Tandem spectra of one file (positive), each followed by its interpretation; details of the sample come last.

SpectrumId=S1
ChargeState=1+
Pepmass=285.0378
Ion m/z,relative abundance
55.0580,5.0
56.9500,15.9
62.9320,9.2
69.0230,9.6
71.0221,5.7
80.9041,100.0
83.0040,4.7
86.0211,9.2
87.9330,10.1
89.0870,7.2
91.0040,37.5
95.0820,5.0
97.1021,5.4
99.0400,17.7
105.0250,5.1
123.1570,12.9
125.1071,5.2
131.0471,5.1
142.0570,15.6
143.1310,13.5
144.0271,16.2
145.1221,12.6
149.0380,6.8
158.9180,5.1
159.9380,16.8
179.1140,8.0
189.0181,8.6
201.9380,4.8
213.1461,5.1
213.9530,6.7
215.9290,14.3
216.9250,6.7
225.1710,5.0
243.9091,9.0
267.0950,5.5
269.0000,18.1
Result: No formula scored well. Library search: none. Observed at 362 s.

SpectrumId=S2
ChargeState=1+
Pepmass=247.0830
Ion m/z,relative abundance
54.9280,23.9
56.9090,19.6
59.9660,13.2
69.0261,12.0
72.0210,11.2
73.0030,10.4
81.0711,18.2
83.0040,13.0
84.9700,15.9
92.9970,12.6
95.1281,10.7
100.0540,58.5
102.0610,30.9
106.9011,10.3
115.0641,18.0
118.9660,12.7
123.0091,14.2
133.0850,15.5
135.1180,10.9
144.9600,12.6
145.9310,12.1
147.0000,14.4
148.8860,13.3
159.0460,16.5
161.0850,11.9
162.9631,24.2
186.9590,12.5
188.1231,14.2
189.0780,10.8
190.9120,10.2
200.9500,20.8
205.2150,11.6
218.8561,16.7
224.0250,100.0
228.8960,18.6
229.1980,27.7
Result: No formula scored well. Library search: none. Observed at 364 s.

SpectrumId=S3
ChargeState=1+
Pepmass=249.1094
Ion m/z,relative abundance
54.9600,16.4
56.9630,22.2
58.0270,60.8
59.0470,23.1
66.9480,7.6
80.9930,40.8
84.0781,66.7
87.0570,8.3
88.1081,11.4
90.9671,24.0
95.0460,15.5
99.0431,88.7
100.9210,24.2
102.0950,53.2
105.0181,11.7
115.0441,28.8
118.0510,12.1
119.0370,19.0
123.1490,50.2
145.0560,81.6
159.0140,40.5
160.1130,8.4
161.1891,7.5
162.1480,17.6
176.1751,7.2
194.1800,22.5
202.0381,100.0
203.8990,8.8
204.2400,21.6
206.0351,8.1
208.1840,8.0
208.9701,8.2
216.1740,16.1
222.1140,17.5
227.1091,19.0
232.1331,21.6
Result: No formula scored well. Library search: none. Observed at 364 s.

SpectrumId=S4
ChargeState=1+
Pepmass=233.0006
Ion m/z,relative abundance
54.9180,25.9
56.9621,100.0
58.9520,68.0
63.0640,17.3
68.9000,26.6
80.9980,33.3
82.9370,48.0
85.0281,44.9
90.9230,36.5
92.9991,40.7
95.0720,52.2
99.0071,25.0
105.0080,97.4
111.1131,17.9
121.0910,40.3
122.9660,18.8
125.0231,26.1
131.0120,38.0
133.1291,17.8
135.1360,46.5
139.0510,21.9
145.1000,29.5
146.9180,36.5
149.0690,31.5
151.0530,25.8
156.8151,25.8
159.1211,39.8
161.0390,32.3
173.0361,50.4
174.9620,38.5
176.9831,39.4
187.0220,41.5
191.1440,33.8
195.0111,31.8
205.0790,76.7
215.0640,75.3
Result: No formula scored well. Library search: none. Observed at 365 s.

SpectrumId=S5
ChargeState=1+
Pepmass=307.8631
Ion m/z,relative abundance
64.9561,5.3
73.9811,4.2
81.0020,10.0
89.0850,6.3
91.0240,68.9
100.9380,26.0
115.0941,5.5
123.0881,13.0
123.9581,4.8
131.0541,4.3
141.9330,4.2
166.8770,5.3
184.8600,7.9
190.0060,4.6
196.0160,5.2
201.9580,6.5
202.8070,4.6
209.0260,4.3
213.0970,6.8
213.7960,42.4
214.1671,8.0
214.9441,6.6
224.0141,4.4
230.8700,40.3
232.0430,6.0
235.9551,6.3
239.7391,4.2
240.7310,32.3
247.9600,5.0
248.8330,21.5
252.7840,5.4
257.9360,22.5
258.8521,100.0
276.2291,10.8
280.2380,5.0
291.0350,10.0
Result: Reads as inorganic or metal-containing ion. (p = 0.65). Observed at 365 s.

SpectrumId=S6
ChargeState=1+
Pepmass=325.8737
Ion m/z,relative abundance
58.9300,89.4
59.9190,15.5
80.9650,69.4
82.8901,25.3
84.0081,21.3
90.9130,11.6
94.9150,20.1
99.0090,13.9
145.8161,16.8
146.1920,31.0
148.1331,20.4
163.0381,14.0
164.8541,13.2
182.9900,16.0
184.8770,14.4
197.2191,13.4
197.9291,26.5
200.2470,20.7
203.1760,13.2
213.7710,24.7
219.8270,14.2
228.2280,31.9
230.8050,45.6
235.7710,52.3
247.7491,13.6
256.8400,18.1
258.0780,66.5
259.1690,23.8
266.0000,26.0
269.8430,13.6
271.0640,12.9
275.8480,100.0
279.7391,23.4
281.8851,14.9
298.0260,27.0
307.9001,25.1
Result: No formula scored well. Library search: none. Observed at 365 s.

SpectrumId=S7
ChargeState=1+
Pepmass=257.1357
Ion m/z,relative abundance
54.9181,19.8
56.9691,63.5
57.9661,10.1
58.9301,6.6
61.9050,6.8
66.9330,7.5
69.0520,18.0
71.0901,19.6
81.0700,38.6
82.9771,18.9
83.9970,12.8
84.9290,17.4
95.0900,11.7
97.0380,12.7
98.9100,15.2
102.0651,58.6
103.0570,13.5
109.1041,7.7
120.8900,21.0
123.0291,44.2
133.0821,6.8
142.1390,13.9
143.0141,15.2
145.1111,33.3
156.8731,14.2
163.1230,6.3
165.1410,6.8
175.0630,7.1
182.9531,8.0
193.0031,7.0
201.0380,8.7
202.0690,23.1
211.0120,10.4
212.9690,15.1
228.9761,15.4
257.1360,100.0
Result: No formula scored well. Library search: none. Observed at 365 s.

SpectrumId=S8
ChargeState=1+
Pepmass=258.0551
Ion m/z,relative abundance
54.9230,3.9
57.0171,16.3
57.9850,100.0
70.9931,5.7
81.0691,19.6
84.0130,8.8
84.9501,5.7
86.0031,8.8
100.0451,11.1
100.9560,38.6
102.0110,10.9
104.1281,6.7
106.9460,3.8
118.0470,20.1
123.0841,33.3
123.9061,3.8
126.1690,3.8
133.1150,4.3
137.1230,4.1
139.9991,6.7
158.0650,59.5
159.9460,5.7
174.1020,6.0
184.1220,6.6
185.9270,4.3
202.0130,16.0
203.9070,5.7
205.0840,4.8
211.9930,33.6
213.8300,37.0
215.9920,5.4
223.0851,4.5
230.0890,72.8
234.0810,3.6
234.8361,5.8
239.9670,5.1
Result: No formula scored well. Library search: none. Observed at 366 s.

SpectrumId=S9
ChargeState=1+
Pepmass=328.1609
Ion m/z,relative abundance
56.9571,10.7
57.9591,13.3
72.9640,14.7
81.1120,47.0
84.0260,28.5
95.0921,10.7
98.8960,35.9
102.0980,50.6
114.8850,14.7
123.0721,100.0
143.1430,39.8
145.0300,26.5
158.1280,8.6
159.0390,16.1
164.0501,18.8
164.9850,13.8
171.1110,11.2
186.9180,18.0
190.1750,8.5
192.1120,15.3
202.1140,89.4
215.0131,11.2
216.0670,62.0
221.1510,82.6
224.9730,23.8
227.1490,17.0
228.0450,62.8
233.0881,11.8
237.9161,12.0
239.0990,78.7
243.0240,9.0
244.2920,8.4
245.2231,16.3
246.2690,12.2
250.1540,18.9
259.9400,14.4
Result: No formula scored well. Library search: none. Observed at 366 s.

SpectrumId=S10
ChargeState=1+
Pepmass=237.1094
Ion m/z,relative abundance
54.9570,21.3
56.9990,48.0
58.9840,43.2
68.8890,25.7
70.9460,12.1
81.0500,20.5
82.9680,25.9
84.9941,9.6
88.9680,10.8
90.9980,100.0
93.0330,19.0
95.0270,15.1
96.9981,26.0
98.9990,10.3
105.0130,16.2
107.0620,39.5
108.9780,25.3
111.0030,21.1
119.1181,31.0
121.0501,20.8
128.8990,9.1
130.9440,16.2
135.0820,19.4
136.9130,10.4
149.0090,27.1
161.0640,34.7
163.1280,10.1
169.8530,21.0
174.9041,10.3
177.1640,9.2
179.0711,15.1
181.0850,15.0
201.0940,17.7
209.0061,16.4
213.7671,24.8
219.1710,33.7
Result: No formula scored well. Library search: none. Observed at 368 s.

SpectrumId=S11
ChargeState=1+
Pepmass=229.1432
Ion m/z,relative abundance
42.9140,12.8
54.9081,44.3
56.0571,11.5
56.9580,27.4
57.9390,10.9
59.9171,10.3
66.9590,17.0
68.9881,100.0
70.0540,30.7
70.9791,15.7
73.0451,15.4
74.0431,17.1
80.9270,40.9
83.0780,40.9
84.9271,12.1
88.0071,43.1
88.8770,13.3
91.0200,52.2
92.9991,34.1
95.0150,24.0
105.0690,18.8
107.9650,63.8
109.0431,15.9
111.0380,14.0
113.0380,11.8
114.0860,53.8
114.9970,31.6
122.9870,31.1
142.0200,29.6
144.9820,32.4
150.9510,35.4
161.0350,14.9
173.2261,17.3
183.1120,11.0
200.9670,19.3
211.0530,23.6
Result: No formula scored well. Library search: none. Observed at 368 s.

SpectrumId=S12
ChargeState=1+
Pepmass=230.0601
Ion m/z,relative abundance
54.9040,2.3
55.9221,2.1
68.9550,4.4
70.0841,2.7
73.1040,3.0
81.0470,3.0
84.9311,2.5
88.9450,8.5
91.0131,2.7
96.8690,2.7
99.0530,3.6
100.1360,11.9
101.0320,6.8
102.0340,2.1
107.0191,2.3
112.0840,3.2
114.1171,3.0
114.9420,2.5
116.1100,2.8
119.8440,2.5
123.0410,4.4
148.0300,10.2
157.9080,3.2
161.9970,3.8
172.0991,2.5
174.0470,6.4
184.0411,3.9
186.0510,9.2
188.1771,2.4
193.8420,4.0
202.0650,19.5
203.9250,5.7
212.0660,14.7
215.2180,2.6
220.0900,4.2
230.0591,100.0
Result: Precursor loses CO to 202.0650, C5H8 to 161.9970. No formula scored well. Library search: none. Observed at 368 s.

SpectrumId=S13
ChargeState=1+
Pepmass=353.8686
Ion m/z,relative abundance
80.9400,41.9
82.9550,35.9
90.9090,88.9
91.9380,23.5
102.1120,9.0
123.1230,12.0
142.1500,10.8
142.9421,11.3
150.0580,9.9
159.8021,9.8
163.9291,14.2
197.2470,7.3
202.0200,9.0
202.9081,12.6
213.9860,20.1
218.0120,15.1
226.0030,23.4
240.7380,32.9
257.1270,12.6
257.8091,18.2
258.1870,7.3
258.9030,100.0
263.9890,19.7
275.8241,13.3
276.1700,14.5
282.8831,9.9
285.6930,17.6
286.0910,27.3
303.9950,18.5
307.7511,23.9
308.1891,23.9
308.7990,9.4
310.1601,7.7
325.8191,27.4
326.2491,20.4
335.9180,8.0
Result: Reads as inorganic or metal-containing ion. (p = 0.65). Observed at 371 s.

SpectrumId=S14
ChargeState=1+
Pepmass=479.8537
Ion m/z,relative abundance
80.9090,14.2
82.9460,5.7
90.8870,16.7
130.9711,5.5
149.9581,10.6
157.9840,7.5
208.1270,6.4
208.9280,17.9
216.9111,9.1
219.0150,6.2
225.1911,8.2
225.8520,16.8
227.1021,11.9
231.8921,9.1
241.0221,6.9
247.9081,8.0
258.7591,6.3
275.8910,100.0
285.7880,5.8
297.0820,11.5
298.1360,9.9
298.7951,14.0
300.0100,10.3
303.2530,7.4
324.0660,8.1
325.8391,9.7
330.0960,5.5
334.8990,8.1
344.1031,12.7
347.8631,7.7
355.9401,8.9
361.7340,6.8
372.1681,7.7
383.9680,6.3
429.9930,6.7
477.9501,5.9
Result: Reads as inorganic or metal-containing ion. (p = 0.65). Observed at 371 s.

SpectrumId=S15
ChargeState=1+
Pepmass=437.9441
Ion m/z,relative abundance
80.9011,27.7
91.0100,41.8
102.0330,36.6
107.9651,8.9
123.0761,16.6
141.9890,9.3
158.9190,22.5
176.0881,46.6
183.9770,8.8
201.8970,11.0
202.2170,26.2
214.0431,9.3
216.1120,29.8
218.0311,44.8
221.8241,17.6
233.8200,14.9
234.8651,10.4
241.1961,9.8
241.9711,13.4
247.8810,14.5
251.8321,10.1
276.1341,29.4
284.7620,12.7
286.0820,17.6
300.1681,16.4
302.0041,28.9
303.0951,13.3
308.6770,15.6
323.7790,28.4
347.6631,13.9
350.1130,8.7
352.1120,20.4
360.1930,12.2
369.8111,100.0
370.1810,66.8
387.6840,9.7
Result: Precursor loses C8H13NO5 to 234.8651. No formula scored well. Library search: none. Observed at 371 s.

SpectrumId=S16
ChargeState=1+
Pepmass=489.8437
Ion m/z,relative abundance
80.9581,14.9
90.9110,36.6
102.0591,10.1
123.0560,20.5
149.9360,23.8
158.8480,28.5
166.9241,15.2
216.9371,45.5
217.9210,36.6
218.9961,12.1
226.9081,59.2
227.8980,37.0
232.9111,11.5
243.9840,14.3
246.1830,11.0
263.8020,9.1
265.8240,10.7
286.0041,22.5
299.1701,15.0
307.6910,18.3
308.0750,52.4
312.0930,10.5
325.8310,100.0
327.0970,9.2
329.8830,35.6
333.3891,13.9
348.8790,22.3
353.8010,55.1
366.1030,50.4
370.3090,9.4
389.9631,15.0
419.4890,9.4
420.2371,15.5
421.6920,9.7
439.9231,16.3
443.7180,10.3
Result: Reads as inorganic or metal-containing ion. (p = 0.65). Observed at 371 s.

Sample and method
Organism: Homo sapiens
Instrument: Orbitrap Eclipse
Material: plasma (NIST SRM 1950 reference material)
Method: MS/MS in quadrupole linear ion trap
Data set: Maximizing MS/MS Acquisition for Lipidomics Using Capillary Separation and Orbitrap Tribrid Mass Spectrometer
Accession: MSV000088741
